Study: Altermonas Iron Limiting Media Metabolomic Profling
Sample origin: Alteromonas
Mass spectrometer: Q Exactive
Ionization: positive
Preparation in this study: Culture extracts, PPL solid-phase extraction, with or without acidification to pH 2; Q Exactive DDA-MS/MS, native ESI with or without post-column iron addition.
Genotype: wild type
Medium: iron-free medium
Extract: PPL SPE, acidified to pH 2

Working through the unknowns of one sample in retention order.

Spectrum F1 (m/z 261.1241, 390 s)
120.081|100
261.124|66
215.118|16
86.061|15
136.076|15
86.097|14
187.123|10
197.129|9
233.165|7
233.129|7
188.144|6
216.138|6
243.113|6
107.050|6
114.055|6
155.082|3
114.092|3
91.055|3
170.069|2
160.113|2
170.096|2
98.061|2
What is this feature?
[M+H]+ of C14H16N2O3; probably cyclo(-L-Phe-D-6-Hyp), O=C1C(Cc2ccccc2)N=C(O)C2(O)CCCN12 or a near isomer. Class: Carboxylic acids and derivatives.
Ranked candidates for C14H16N2O3 [M+H]+: cyclo(Phe-4-Hyp), O=C1C(Cc2ccccc2)N=C(O)C2CC(O)CN12: 0.30; cyclo(-L-Phe-D-6-Hyp), O=C1C(Cc2ccccc2)N=C(O)C2(O)CCCN12: 0.22; O=C1NC(Cc2ccccc2)C(=O)N2CCC(O)C12: 0.08; 3S-hydroxylcyclo(S-Pro-S-Phe), O=C1NC(Cc2ccccc2)C(=O)N2C(O)CCC12: 0.06; not listed: 0.34
Peak formulas, by exact mass: m/z 261.124 precursor; m/z 243.113 C14H15N2O2+ (loss of H2O); m/z 233.129 C13H17N2O2+ (loss of CO); m/z 215.118 C13H15N2O+ (loss of CH2O2); m/z 187.123 C12H15N2+ (loss of C2H2O3); m/z 136.076 C8H10NO+ (loss of C6H7NO2); m/z 120.081 C8H10N+ (loss of C6H7NO3); m/z 114.055 C5H8NO2+ (loss of C9H9NO); m/z 107.050 C7H7O+ (loss of C7H10N2O2); m/z 86.097 C5H12N+ (loss of C9H5NO3); m/z 86.061 C4H8NO+ (loss of C10H9NO2)

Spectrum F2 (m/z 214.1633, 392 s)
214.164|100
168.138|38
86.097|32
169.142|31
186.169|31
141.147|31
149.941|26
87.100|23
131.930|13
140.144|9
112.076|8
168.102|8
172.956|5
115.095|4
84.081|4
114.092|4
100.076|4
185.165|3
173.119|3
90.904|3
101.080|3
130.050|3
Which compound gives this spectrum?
Mass differences fit CO to 186.169, CH3NO to 169.142. By mass alone: 140.144 C9H18N+, 86.097 C5H12N+, 84.081 C5H10N+. Often a marker: 86.097 (leucine or isoleucine immonium); isomers are possible.

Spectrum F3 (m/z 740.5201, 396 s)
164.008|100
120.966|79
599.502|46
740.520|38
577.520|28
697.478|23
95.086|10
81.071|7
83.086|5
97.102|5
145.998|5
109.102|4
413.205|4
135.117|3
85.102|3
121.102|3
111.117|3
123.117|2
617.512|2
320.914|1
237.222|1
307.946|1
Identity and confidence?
Likely formula C39H76NO8P ([M+Na]+, ion C39H76NNaO8P+). Class: Glycerophospholipids.
Peak formulas, by exact mass: m/z 740.520 precursor; m/z 697.478 C37H71NaO8P+ (loss of C2H5N); m/z 599.502 C37H68NaO4+ (loss of C2H8NO4P); m/z 164.008 C2H8NNaO4P+; m/z 145.998 C2H6NNaO3P+; m/z 97.102 C7H13+; m/z 95.086 C7H11+; m/z 83.086 C6H11+; m/z 81.071 C6H9+

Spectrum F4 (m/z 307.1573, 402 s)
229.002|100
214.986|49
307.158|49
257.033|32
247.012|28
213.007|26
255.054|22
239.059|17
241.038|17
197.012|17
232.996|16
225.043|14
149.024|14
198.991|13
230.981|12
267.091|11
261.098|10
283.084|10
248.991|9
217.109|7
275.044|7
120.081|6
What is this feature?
By mass alone: 120.081 C8H10N+.

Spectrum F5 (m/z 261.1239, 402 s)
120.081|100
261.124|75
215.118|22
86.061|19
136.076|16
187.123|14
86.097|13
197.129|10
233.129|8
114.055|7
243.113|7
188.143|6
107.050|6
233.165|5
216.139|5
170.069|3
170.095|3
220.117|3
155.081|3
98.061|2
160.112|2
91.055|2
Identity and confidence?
[M+H]+ of C14H16N2O3; probably cyclo(-L-Phe-D-6-Hyp), O=C1C(Cc2ccccc2)N=C(O)C2(O)CCCN12 or a near isomer. Class: Carboxylic acids and derivatives.
Ranked candidates for C14H16N2O3 [M+H]+: cyclo(Phe-4-Hyp), O=C1C(Cc2ccccc2)N=C(O)C2CC(O)CN12: 0.30; cyclo(-L-Phe-D-6-Hyp), O=C1C(Cc2ccccc2)N=C(O)C2(O)CCCN12: 0.22; O=C1NC(Cc2ccccc2)C(=O)N2CCC(O)C12: 0.08; 3S-hydroxylcyclo(S-Pro-S-Phe), O=C1NC(Cc2ccccc2)C(=O)N2C(O)CCC12: 0.06; not listed: 0.34
Peak formulas, by exact mass: m/z 261.124 precursor; m/z 243.113 C14H15N2O2+ (loss of H2O); m/z 233.129 C13H17N2O2+ (loss of CO); m/z 215.118 C13H15N2O+ (loss of CH2O2); m/z 187.123 C12H15N2+ (loss of C2H2O3); m/z 136.076 C8H10NO+ (loss of C6H7NO2); m/z 120.081 C8H10N+ (loss of C6H7NO3); m/z 114.055 C5H8NO2+ (loss of C9H9NO); m/z 107.050 C7H7O+ (loss of C7H10N2O2); m/z 86.097 C5H12N+ (loss of C9H5NO3); m/z 86.061 C4H8NO+ (loss of C10H9NO2)

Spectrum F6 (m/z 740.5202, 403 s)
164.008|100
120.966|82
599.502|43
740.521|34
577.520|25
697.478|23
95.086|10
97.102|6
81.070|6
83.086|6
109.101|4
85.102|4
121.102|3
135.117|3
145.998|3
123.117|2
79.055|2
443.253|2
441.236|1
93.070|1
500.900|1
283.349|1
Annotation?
Likely formula C39H76NO8P ([M+Na]+, ion C39H76NNaO8P+). Class: Glycerophospholipids.
Peak formulas, by exact mass: m/z 740.521 precursor; m/z 697.478 C37H71NaO8P+ (loss of C2H5N); m/z 599.502 C37H68NaO4+ (loss of C2H8NO4P); m/z 164.008 C2H8NNaO4P+; m/z 109.101 C8H13+; m/z 97.102 C7H13+; m/z 95.086 C7H11+; m/z 83.086 C6H11+; m/z 81.070 C6H9+

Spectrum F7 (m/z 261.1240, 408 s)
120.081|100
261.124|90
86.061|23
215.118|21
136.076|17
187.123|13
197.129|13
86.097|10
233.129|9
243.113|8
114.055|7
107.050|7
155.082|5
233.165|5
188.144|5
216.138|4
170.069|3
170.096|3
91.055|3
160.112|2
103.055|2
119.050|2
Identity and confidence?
[M+H]+ of C14H16N2O3; probably cyclo(-L-Phe-D-6-Hyp), O=C1C(Cc2ccccc2)N=C(O)C2(O)CCCN12 or a near isomer. Class: Carboxylic acids and derivatives.
Ranked candidates for C14H16N2O3 [M+H]+: cyclo(Phe-4-Hyp), O=C1C(Cc2ccccc2)N=C(O)C2CC(O)CN12: 0.30; cyclo(-L-Phe-D-6-Hyp), O=C1C(Cc2ccccc2)N=C(O)C2(O)CCCN12: 0.22; O=C1NC(Cc2ccccc2)C(=O)N2CCC(O)C12: 0.08; 3S-hydroxylcyclo(S-Pro-S-Phe), O=C1NC(Cc2ccccc2)C(=O)N2C(O)CCC12: 0.06; not listed: 0.34
Peak formulas, by exact mass: m/z 261.124 precursor; m/z 243.113 C14H15N2O2+ (loss of H2O); m/z 233.129 C13H17N2O2+ (loss of CO); m/z 215.118 C13H15N2O+ (loss of CH2O2); m/z 187.123 C12H15N2+ (loss of C2H2O3); m/z 155.082 C7H11N2O2+ (loss of C7H6O); m/z 136.076 C8H10NO+ (loss of C6H7NO2); m/z 120.081 C8H10N+ (loss of C6H7NO3); m/z 114.055 C5H8NO2+ (loss of C9H9NO); m/z 107.050 C7H7O+ (loss of C7H10N2O2); m/z 86.097 C5H12N+ (loss of C9H5NO3); m/z 86.061 C4H8NO+ (loss of C10H9NO2)

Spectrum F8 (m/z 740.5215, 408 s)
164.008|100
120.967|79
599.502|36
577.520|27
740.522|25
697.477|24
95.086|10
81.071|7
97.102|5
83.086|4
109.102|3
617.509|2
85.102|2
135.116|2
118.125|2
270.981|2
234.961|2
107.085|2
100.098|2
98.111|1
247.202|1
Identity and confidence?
Likely formula C39H76NO8P ([M+Na]+, ion C39H76NNaO8P+). Class: Glycerophospholipids.
Peak formulas, by exact mass: m/z 740.522 precursor; m/z 697.477 C37H71NaO8P+ (loss of C2H5N); m/z 599.502 C37H68NaO4+ (loss of C2H8NO4P); m/z 164.008 C2H8NNaO4P+; m/z 97.102 C7H13+; m/z 95.086 C7H11+; m/z 81.071 C6H9+

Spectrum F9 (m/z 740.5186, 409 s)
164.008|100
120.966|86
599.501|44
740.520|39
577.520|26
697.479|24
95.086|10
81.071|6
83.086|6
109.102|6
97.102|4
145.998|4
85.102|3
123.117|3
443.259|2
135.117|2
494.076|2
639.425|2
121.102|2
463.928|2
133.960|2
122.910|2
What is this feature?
Likely formula C39H76NO8P ([M+Na]+, ion C39H76NNaO8P+). Class: Glycerophospholipids.
Peak formulas, by exact mass: m/z 740.520 precursor; m/z 697.479 C37H71NaO8P+ (loss of C2H5N); m/z 599.501 C37H68NaO4+ (loss of C2H8NO4P); m/z 164.008 C2H8NNaO4P+; m/z 109.102 C8H13+; m/z 95.086 C7H11+; m/z 83.086 C6H11+; m/z 81.071 C6H9+

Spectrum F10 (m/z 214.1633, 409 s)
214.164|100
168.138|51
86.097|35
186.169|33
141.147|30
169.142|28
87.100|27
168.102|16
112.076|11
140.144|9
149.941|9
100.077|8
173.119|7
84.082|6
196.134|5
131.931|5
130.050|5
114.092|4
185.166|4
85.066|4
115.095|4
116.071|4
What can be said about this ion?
Mass differences fit CO to 186.169, CH3NO to 169.142. By mass alone: 140.144 C9H18N+, 86.097 C5H12N+, 84.082 C5H10N+. Often a marker: 86.097 (leucine or isoleucine immonium); isomers are possible.

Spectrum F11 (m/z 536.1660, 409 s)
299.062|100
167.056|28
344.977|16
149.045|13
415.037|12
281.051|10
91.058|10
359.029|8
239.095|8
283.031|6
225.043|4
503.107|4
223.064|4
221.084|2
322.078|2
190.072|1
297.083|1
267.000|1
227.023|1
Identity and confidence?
Likely siloxane background ion.

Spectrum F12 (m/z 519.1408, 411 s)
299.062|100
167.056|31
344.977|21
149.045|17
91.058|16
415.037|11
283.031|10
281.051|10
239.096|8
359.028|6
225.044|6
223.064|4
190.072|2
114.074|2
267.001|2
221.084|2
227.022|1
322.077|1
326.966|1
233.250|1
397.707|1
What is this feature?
Likely siloxane background ion.

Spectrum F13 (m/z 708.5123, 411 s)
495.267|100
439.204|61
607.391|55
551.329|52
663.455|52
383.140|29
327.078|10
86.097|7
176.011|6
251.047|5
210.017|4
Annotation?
Mass differences fit C2H7N to 663.455. By mass alone: 86.097 C5H12N+. Ranked ion formulas (unconfirmed): C44H71NO4P+ 0.11.

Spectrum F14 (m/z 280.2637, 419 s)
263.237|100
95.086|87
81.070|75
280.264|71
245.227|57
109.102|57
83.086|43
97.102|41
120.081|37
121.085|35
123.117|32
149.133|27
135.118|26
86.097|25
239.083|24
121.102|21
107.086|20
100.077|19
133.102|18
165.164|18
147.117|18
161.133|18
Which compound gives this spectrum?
Probably FA 18:2 amide, C18H33NO, as [M+H]+.
Peak formulas, by exact mass: m/z 280.264 precursor; m/z 263.237 C18H31O+ (loss of NH3); m/z 245.227 C18H29+ (loss of H2O + NH3); m/z 165.164 C12H21+ (loss of C6H13NO); m/z 149.133 C11H17+ (loss of C7H17NO); m/z 147.117 C11H15+ (loss of C7H19NO); m/z 135.118 C10H15+ (loss of C8H19NO); m/z 133.102 C10H13+ (loss of C8H21NO); m/z 123.117 C9H15+ (loss of C9H19NO); m/z 121.102 C9H13+ (loss of C9H21NO); m/z 120.081 C8H10N+ (loss of C10H24O); m/z 109.102 C8H13+ (loss of C10H21NO); m/z 107.086 C8H11+ (loss of C10H23NO); m/z 100.077 C5H10NO+ (loss of C13H24); m/z 97.102 C7H13+ (loss of C11H21NO); m/z 95.086 C7H11+ (loss of C11H23NO); m/z 86.097 C5H12N+ (loss of C13H22O); m/z 83.086 C6H11+ (loss of C12H23NO); m/z 81.070 C6H9+ (loss of C12H25NO)

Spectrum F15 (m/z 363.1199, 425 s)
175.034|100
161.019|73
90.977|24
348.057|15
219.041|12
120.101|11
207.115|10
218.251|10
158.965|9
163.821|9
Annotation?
By mass alone: 120.101 C5H14NO2+. Ranked ion formulas (unconfirmed): C17H19N2O7+ 0.16.

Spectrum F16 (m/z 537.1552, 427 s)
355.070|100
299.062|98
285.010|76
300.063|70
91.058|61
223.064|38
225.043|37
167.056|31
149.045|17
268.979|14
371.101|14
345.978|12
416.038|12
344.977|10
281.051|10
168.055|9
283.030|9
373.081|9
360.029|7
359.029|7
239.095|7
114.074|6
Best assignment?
Likely siloxane background ion.

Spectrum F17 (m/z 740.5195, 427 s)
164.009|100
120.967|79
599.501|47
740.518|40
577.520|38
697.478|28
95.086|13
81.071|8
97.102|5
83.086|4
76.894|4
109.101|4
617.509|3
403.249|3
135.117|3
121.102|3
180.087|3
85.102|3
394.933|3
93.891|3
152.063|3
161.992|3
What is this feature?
Likely formula C39H76NO8P ([M+Na]+, ion C39H76NNaO8P+). Class: Glycerophospholipids.
Peak formulas, by exact mass: m/z 740.518 precursor; m/z 697.478 C37H71NaO8P+ (loss of C2H5N); m/z 599.501 C37H68NaO4+ (loss of C2H8NO4P); m/z 164.009 C2H8NNaO4P+; m/z 97.102 C7H13+; m/z 95.086 C7H11+; m/z 83.086 C6H11+; m/z 81.071 C6H9+

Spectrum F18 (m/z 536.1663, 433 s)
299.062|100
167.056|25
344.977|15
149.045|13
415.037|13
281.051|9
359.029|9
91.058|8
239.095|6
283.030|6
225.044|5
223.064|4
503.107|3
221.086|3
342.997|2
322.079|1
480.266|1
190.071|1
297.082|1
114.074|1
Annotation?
Likely siloxane background ion.

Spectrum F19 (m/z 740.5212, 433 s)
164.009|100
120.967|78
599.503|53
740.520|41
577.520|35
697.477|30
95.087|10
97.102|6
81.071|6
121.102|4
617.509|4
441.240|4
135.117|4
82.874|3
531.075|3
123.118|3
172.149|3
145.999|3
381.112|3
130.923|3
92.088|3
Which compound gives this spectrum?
Likely formula C39H76NO8P ([M+Na]+, ion C39H76NNaO8P+). Class: Glycerophospholipids.
Peak formulas, by exact mass: m/z 740.520 precursor; m/z 697.477 C37H71NaO8P+ (loss of C2H5N); m/z 599.503 C37H68NaO4+ (loss of C2H8NO4P); m/z 164.009 C2H8NNaO4P+; m/z 121.102 C9H13+; m/z 97.102 C7H13+; m/z 95.087 C7H11+; m/z 81.071 C6H9+

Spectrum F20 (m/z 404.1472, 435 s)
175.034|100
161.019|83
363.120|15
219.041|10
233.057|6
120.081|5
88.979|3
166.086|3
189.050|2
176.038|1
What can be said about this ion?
By mass alone: 120.081 C8H10N+. Ranked ion formulas (unconfirmed): C19H22N3O7+ 0.09.

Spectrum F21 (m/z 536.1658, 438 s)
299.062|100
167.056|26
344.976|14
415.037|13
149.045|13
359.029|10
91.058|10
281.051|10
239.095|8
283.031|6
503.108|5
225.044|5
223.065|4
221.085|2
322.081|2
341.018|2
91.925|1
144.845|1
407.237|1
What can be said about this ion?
Likely siloxane background ion.

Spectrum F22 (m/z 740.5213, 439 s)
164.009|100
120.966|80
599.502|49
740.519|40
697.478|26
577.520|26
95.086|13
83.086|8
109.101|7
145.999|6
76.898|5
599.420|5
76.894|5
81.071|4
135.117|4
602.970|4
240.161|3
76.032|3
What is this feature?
Likely formula C39H76NO8P ([M+Na]+, ion C39H76NNaO8P+). Class: Glycerophospholipids.
Peak formulas, by exact mass: m/z 740.519 precursor; m/z 697.478 C37H71NaO8P+ (loss of C2H5N); m/z 599.502 C37H68NaO4+ (loss of C2H8NO4P); m/z 599.420 C37H60O4P+ (loss of C2H16NNaO4); m/z 164.009 C2H8NNaO4P+; m/z 145.999 C2H6NNaO3P+; m/z 135.117 C10H15+; m/z 109.101 C8H13+; m/z 95.086 C7H11+; m/z 83.086 C6H11+; m/z 81.071 C6H9+
